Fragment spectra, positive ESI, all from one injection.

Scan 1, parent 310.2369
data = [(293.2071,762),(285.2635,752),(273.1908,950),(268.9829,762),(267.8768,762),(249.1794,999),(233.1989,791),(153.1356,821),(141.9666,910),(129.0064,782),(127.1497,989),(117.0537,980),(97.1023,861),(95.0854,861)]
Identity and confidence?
Low-mass fragments fit 117.0537 C5H9O3+, 95.0854 C7H11+. No confident formula. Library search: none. Retention time: 5.7 min.

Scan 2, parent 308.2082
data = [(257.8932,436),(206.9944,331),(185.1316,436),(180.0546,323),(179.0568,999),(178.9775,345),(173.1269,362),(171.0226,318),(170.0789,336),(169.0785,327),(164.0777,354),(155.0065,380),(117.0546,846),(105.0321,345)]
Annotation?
Low-mass fragments fit 117.0546 C5H9O3+. No confident formula. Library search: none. Retention time: 5.7 min.

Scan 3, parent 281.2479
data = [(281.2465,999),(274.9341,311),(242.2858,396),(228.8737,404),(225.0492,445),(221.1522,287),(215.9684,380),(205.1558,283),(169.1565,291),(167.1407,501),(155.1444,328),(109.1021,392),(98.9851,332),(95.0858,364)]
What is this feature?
Best ion formula, uncertain: C18H33O2+. Some main peaks are unassigned, so the spectrum may be mixed. Retention time: 5.7 min.

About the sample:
Sample origin: Homo sapiens
Acquired on: maXis
Study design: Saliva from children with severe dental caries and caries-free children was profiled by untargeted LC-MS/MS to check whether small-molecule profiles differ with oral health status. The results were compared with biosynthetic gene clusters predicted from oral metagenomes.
Material: saliva
Method: C18 reverse phase, ESI positive, maXis
Clinical group: severe dental caries
Dentition stage: Mixed
Extract: methanol-water (4:1)
Project: Children Saliva
